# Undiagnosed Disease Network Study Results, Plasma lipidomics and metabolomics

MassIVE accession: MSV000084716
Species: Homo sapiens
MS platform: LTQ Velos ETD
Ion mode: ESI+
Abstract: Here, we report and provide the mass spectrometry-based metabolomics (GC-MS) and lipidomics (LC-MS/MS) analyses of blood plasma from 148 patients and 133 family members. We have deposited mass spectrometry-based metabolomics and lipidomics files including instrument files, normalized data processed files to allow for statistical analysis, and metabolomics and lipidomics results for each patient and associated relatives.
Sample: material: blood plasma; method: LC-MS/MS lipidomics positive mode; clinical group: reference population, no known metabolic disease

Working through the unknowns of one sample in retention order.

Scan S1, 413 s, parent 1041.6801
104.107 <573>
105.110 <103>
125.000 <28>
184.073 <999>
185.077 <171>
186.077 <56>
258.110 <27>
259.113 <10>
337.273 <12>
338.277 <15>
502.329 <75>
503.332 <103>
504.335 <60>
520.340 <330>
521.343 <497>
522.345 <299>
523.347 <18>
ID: Best ion formula, uncertain: C52H101N2O14P2+. The selected precursor is its M+2 isotope peak. Estimated probability 0.52.

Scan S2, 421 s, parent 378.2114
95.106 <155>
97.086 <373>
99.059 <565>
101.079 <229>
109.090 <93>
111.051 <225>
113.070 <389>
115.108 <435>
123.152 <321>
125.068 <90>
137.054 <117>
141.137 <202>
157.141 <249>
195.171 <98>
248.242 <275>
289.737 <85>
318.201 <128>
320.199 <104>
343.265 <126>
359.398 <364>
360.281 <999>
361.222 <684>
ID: Best ion formula, uncertain: C17H32NO8+. A better scan would help confirm this.

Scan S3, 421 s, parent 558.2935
104.107 <999> = C5H14NO+
133.086 <22>
162.956 <20>
184.072 <19>
201.112 <29>
283.263 <38>
319.193 <104>
443.186 <51>
455.187 <34>
499.221 <427> = C23H41KO7P+ (loss of C3H9N)
502.259 <62>
558.288 <206> = C26H50KNO7P+ precursor
ID: Tentatively the lipid LPC 18:2 (C26H50NO7P, [M+K]+). This ion alone may not settle the call. Estimated probability 0.66.

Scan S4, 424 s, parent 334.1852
97.064 <933> = C6H9O+
99.044 <803> = C5H7O2+
101.059 <853> = C5H9O2+
109.065 <480> = C7H9O+
113.060 <443> = C6H9O2+
115.075 <492> = C6H11O2+
119.150 <248>
123.080 <237> = C8H11O+
131.070 <624> = C6H11O3+
169.086 <637> = C9H13O3+
215.127 <999> = C11H19O4+
227.772 <203>
289.024 <255>
316.188 <335>
ID: Ion C15H28NO7+, likely [M+NH4]+ of C15H24O7; structure open. A better scan would help confirm this. Estimated probability 0.75.

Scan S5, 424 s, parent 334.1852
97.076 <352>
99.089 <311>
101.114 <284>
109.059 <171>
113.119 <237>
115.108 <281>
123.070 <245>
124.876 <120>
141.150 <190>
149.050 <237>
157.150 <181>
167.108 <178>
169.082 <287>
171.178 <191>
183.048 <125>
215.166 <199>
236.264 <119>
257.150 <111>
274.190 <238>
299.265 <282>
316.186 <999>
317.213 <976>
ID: Composition C15H28NO7+; not identified further. A better scan would help confirm this.

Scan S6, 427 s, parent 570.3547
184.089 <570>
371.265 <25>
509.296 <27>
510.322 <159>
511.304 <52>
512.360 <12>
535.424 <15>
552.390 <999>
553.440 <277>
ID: Best ion formula, uncertain: C30H53NO7P+. A better scan would help confirm this. Much of the strong signal is not assigned to this ion.

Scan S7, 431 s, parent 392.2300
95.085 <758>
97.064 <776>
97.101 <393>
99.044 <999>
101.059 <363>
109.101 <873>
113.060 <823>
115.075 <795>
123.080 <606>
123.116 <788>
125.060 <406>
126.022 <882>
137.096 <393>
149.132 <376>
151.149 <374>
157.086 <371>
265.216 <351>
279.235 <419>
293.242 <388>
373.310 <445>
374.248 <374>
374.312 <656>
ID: Small ions: 149.132 C11H17+, 123.116 C9H15+, 123.080 C8H11O+, 115.075 C6H11O2+, 113.060 C6H9O2+, 109.101 C8H13+, 101.059 C5H9O2+, 99.044 C5H7O2+, 97.101 C7H13+, 97.064 C6H9O+, 95.085 C7H11+. No formula scored well. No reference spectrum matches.

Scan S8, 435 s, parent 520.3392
104.107 <324> = C5H14NO+
125.000 <10>
146.982 <300>
147.985 <46>
148.986 <57>
184.073 <999> = C5H15NO4P+
258.110 <24>
264.269 <18>
280.265 <15>
313.273 <63> = C19H37O3+
314.277 <104>
315.279 <130>
337.275 <16>
459.248 <12>
460.251 <112>
461.253 <258>
502.329 <64> = C26H49NO6P+ (loss of H2O)
502.497 <40>
520.335 <166> = C26H51NO7P+ precursor
ID: Tentatively the lipid LPC 18:2 (C26H50NO7P, [M+H]+). Estimated probability 0.58.

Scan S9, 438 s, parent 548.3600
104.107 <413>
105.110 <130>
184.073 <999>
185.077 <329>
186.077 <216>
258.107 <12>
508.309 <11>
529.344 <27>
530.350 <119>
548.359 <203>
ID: Tentatively the lipid LPC 20:3 (C28H52NO7P, [M+H]+). The selected precursor is its M+2 isotope peak. Estimated probability 0.62.

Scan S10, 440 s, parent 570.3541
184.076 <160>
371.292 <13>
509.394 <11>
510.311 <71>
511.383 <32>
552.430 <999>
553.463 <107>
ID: Composition C30H53NO7P+; not identified further. A better scan would help confirm this. Much of the strong signal is not assigned to this ion.

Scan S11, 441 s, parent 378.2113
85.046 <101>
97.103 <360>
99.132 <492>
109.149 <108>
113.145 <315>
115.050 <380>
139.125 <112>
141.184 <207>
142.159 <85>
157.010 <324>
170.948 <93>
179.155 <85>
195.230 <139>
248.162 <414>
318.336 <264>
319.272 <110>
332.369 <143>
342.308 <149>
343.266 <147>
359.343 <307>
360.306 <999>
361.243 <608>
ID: Small ions: 142.159 C9H20N+, 115.050 C4H7N2O2+. No formula scored well. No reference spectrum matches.

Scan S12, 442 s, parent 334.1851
97.064 <999> = C6H9O+
99.044 <523> = C5H7O2+
101.059 <747> = C5H9O2+
109.064 <366> = C7H9O+
113.059 <956> = C6H9O2+
115.076 <361> = C6H11O2+
123.080 <343> = C8H11O+
131.070 <508> = C6H11O3+
165.088 <177>
169.004 <203>
169.085 <508> = C9H13O3+
185.081 <192> = C9H13O4+
215.127 <998> = C11H19O4+
240.765 <196>
247.726 <207>
264.123 <740> = C14H18NO4+ (loss of CH10O3)
278.172 <187>
283.104 <176>
316.183 <315>
316.241 <216>
331.843 <213>
332.306 <172>
ID: Composition C15H28NO7+; not identified further. A better scan would help confirm this. Estimated probability 0.95.

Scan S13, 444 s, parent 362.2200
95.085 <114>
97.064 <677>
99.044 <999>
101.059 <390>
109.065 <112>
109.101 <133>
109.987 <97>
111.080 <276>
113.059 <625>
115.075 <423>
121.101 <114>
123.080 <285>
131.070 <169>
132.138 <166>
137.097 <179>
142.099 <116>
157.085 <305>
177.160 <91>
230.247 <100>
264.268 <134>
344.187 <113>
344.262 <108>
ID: Small ions: 157.085 C8H13O3+, 132.138 C7H18NO+, 131.070 C6H11O3+, 123.080 C8H11O+, 121.101 C9H13+, 115.075 C6H11O2+, 113.059 C6H9O2+, 111.080 C7H11O+, 109.101 C8H13+, 109.065 C7H9O+, 101.059 C5H9O2+, 99.044 C5H7O2+, 97.064 C6H9O+, 95.085 C7H11+. No formula scored well. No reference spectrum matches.

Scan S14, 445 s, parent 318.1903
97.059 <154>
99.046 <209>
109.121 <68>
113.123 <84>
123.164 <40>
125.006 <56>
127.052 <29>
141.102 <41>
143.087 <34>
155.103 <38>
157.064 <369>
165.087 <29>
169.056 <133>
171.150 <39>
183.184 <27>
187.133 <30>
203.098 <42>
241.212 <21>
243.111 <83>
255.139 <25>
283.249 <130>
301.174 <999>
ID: Composition C15H28NO6+; not identified further. A better scan would help confirm this.

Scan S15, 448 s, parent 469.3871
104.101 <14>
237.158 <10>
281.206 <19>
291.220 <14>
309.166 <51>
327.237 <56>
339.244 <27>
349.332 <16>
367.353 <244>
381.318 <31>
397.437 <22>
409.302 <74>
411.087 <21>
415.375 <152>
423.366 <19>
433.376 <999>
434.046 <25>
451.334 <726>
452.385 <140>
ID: Best ion formula, uncertain: C28H53O5+. A better scan would help confirm this. Much of the strong signal is not assigned to this ion.

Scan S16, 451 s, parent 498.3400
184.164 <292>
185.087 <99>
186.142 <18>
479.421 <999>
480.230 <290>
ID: Best ion formula, uncertain: C27H48NO7+. A better scan would help confirm this. Much of the strong signal is not assigned to this ion.

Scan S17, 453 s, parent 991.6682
478.403 <154> = C33H52NO+
496.420 <999>
497.348 <37>
510.421 <73>
599.513 <411> = C36H72O4P+
600.512 <19>
932.769 <10>
ID: Composition C48H101N2O14P2+; not identified further. A better scan would help confirm this. Estimated probability 0.96.

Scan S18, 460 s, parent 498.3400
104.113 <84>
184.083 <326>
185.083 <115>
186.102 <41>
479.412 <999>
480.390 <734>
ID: Best ion formula, uncertain: C27H48NO7+. A better scan would help confirm this. Much of the strong signal is not assigned to this ion.

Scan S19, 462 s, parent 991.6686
478.347 <156> = C35H44N+
496.314 <999>
496.992 <16>
510.416 <72> = C30H56NO5+
599.437 <466>
973.711 <12>
ID: Composition C48H101N2O14P2+; not identified further. A better scan would help confirm this. Estimated probability 0.97.

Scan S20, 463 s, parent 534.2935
97.064 <15>
99.044 <14>
104.107 <999> = C5H14NO+
162.955 <15>
184.073 <46>
198.088 <31>
419.186 <33>
475.221 <408> = C21H41KO7P+ (loss of C3H9N)
478.260 <30>
534.293 <122> = C24H50KNO7P+ precursor
ID: Tentatively the lipid LPC 16:0 (C24H50NO7P, [M+K]+). Estimated probability 0.51.

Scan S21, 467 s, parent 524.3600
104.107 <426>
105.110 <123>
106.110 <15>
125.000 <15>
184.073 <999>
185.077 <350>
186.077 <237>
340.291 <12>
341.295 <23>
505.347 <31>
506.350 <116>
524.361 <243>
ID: Composition C26H53NO7P+; not identified further. The selected precursor is its M+2 isotope peak. Estimated probability 0.97.

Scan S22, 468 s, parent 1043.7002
104.107 <552> = C5H14NO+
105.110 <22>
125.000 <20>
184.073 <975> = C5H15NO4P+
185.077 <35>
258.110 <32>
339.289 <26>
504.344 <179>
505.348 <44>
522.355 <999>
523.358 <234>
536.370 <13>
ID: Composition C52H105N2O14P2+; not identified further. Estimated probability 0.99.
